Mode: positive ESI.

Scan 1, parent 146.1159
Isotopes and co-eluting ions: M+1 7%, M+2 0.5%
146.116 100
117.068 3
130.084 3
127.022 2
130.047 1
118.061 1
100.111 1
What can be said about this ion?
Tentative composition C7H16NO2+. tR 2.5 min. CE 9.

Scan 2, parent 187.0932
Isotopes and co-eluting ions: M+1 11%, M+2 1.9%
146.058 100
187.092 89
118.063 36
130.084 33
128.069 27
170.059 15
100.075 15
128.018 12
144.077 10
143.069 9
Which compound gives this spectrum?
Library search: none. Formula: undetermined. Small ions: 143.069 C7H11O3+. tR 2.6 min. CE 12.5.

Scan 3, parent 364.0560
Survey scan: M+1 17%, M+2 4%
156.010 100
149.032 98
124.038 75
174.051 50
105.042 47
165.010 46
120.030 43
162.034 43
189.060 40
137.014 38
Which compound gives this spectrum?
Tentative composition C15H14N3O6S+. tR 2.6 min. CE 27.
Candidates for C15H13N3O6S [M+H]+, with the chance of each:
- CON=C(C(=O)NC1C(=O)N2C3=C(COC3=O)CSC12)c1ccco1, p=0.20
- CON=C(C(=O)NC1C(=O)N2C3=C(COC3=O)CSC12)c1ccoc1, p=0.05
- something else, p=0.75

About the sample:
Source: Homo sapiens
MS platform: Agilent 6550 QTOF
Method: RPLC positive mode
Material: follicular fluid
This injection: sample source: Follicular fluid; fertility status: Control
Data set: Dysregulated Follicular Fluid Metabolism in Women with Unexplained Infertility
